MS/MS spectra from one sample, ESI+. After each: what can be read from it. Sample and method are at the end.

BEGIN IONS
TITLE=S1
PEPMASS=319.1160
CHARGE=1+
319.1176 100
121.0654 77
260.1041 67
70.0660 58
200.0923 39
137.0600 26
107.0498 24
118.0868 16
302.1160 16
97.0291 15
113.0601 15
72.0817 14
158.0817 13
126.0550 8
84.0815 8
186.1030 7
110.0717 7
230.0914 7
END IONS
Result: Fragments with one fitting formula: 158.0817 C7H12NO3+, 121.0654 C8H9O+, 118.0868 C5H12NO2+, 113.0601 C6H9O2+, 110.0717 C5H8N3+, 107.0498 C7H7O+, 97.0291 C5H5O2+, 84.0815 C5H10N+, 72.0817 C4H10N+, 70.0660 C4H8N+. Possible markers: 70.0660 (proline immonium). Tentative formulas, best first: C13H15N6O4+ (86% of fragment height). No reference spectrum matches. It comes off at 1.3 min.

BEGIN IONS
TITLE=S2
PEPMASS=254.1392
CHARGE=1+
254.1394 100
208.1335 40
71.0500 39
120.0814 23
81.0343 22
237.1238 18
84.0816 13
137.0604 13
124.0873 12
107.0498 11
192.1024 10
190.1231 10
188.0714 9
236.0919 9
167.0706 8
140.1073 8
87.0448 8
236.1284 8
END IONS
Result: Ion C13H20NO4+, likely [M+H]+ of C13H19NO4; structure open. It comes off at 1.3 min.
Peak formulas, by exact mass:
  254.1394 C13H20NO4+ precursor
  208.1335 C12H18NO2+ (loss of CH2O2)
  192.1024 C11H14NO2+ (loss of C2H6O2)
  190.1231 C12H16NO+ (loss of CH2O2 + H2O)
  188.0714 C11H10NO2+ (loss of C2H10O2)
  167.0706 C9H11O3+ (loss of C4H9NO)
  140.1073 C8H14NO+ (loss of C5H6O3)
  137.0604 C8H9O2+ (loss of C5H11NO2)
  120.0814 C8H10N+ (loss of C5H10O4)
  107.0498 C7H7O+ (loss of C6H13NO3)
  87.0448 C4H7O2+ (loss of C9H13NO2)
  84.0816 C5H10N+ (loss of C8H10O4)
  81.0343 C5H5O+ (loss of C8H15NO3)
  71.0500 C4H7O+ (loss of C9H13NO3)

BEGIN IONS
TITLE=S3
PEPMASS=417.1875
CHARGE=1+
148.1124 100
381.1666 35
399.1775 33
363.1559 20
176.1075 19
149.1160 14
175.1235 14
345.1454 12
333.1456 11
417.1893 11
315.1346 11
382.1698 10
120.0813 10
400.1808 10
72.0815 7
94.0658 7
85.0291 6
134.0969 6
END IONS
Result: Precursor loses H2O to 399.1775, 2 H2O to 381.1666, 3 H2O to 363.1559. Tentative formulas, best first: C18H29N2O9+ (73% of fragment height). The first would be C18H28N2O9 as [M+H]+. Under C18H29N2O9+: main product ions: 399.1775 C18H27N2O8+, 381.1666 C18H25N2O7+, 345.1454 C18H21N2O5+, 333.1456 C17H21N2O5+, 176.1075 C11H14NO+, 175.1235 C11H15N2+, 148.1124 C10H14N+, 134.0969 C9H12N+, 120.0813 C8H10N+, 94.0658 C6H8N+, 85.0291 C4H5O2+, 72.0815 C4H10N+. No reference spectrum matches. It comes off at 1.3 min.

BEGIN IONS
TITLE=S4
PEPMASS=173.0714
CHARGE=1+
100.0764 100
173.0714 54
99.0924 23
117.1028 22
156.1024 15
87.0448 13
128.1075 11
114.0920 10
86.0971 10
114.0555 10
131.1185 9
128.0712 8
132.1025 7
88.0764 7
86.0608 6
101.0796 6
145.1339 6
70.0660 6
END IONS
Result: Best ion formula, uncertain: C10H9N2O+. This ion alone may not settle the call. Some main peaks are unassigned, so the spectrum may be mixed. It comes off at 1.3 min.

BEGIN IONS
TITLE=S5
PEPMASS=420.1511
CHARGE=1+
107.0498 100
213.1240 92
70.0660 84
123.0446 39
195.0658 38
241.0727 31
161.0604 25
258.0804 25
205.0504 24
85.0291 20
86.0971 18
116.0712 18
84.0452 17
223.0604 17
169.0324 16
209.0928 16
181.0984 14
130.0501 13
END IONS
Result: Best ion formula, uncertain: C17H26NO11+. It comes off at 1.3 min.
Peak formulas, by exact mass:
  241.0727 C11H13O6+ (loss of C6H13NO5)
  223.0604 C11H11O5+ (loss of C6H15NO6)
  205.0504 C11H9O4+
  195.0658 C10H11O4+
  161.0604 C10H9O2+
  123.0446 C7H7O2+
  107.0498 C7H7O+
  85.0291 C4H5O2+

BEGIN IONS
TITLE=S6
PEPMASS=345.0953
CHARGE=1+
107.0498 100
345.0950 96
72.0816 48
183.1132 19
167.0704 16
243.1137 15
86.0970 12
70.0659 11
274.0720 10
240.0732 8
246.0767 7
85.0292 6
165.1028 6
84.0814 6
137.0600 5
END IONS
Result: Fragments with one fitting formula: 165.1028 C9H13N2O+, 107.0498 C7H7O+, 86.0970 C5H12N+, 85.0292 C4H5O2+, 84.0814 C5H10N+, 72.0816 C4H10N+, 70.0659 C4H8N+. Formula: undetermined. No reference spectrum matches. It comes off at 1.3 min.

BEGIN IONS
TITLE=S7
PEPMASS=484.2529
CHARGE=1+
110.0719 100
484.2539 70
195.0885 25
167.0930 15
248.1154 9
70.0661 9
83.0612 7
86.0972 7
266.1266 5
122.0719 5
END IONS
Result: Best ion formula, uncertain: C20H34N7O7+. It comes off at 1.3 min.
Peak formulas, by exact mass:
  484.2539 C20H34N7O7+ precursor
  266.1266 C11H16N5O3+
  248.1154 C11H14N5O2+
  195.0885 C8H11N4O2+
  122.0719 C6H8N3+
  110.0719 C5H8N3+
  86.0972 C5H12N+
  83.0612 C4H7N2+
  70.0661 C4H8N+

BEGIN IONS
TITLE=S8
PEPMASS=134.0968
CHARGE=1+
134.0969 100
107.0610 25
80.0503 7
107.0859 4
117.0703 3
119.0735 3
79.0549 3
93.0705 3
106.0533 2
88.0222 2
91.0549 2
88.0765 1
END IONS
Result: Composition C9H12N+; not identified further. It comes off at 1.3 min.

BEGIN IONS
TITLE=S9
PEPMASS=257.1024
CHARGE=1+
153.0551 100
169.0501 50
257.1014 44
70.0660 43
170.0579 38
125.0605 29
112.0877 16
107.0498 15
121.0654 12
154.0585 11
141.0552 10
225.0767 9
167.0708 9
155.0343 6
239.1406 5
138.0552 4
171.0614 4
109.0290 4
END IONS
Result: Precursor loses C5H8O4 to 125.0605. Fragments with one fitting formula: 153.0551 C8H9O3+, 141.0552 C7H9O3+, 125.0605 C7H9O2+, 121.0654 C8H9O+, 112.0877 C5H10N3+, 107.0498 C7H7O+, 70.0660 C4H8N+. Possible markers: 70.0660 (proline immonium). Formula: undetermined. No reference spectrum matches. It comes off at 1.3 min.

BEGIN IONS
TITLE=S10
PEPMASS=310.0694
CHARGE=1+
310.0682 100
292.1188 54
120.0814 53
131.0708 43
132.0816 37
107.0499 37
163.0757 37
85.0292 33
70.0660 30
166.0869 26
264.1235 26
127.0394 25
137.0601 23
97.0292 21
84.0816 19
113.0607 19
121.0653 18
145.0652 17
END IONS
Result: Fragments with one fitting formula: 145.0652 C10H9O+, 132.0816 C9H10N+, 131.0708 C6H11O3+, 127.0394 C6H7O3+, 121.0653 C8H9O+, 120.0814 C8H10N+, 113.0607 C6H9O2+, 107.0499 C7H7O+, 97.0292 C5H5O2+, 85.0292 C4H5O2+, 84.0816 C5H10N+, 70.0660 C4H8N+. Possible markers: 120.0814 (phenylalanine immonium), 84.0816 (lysine or pipecolate immonium), 70.0660 (proline immonium). Formula: undetermined. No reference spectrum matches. It comes off at 1.3 min.

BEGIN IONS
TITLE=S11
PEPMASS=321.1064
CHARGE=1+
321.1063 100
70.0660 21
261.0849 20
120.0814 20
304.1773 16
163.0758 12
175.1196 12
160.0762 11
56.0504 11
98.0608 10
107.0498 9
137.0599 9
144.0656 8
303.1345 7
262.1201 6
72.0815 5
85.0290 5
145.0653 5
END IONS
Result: Fragments with one fitting formula: 160.0762 C10H10NO+, 120.0814 C8H10N+, 107.0498 C7H7O+, 98.0608 C5H8NO+, 85.0290 C4H5O2+, 72.0815 C4H10N+, 70.0660 C4H8N+. Possible markers: 120.0814 (phenylalanine immonium), 70.0660 (proline immonium). Formula: undetermined. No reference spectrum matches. It comes off at 1.3 min.

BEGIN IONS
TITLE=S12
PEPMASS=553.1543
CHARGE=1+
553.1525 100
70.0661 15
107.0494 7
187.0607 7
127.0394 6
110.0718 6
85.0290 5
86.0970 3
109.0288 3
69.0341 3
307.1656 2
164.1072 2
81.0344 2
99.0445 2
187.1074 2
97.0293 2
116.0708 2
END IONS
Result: Fragments with one fitting formula: 127.0394 C6H7O3+, 116.0708 C5H10NO2+, 110.0718 C5H8N3+, 109.0288 C6H5O2+, 107.0494 C7H7O+, 99.0445 C5H7O2+, 97.0293 C5H5O2+, 86.0970 C5H12N+, 85.0290 C4H5O2+, 81.0344 C5H5O+, 69.0341 C4H5O+. Possible markers: 110.0718 (histidine immonium), 86.0970 (leucine or isoleucine immonium). Formula: undetermined. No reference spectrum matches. It comes off at 1.3 min.

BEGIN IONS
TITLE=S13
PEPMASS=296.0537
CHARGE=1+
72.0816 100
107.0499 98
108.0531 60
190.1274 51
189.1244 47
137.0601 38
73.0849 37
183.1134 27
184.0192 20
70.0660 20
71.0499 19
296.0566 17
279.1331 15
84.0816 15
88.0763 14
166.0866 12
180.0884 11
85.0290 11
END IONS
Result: Fragments with one fitting formula: 107.0499 C7H7O+, 88.0763 C4H10NO+, 85.0290 C4H5O2+, 84.0816 C5H10N+, 72.0816 C4H10N+, 71.0499 C4H7O+, 70.0660 C4H8N+. Possible markers: 84.0816 (lysine or pipecolate immonium), 70.0660 (proline immonium). Formula: undetermined. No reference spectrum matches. It comes off at 1.3 min.

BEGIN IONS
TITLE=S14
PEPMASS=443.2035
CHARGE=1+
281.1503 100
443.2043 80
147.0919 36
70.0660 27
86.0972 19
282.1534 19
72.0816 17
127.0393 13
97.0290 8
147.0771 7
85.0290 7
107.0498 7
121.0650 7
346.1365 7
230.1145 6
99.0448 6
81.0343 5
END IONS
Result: Precursor loses C6H10O5 to 281.1503. Fragments with one fitting formula: 147.0771 C5H11N2O3+, 127.0393 C6H7O3+, 121.0650 C8H9O+, 107.0498 C7H7O+, 99.0448 C5H7O2+, 97.0290 C5H5O2+, 86.0972 C5H12N+, 85.0290 C4H5O2+, 81.0343 C5H5O+, 72.0816 C4H10N+, 70.0660 C4H8N+. Possible markers: 86.0972 (leucine or isoleucine immonium), 70.0660 (proline immonium). Formula: undetermined. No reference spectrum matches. It comes off at 1.3 min.

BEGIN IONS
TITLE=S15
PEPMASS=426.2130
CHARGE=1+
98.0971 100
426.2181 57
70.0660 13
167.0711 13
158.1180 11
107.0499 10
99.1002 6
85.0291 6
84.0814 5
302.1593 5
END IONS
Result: Tentative formulas, best first: C21H32NO8+ (79% of fragment height). Under C21H32NO8+: peaks explained: 167.0711 C9H11O3+, 158.1180 C8H16NO2+, 107.0499 C7H7O+, 85.0291 C4H5O2+. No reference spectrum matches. It comes off at 1.4 min.

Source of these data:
Organism or sample type: Cyrtopodium glutiniferum
MS platform: Q Exactive Plus
Preparation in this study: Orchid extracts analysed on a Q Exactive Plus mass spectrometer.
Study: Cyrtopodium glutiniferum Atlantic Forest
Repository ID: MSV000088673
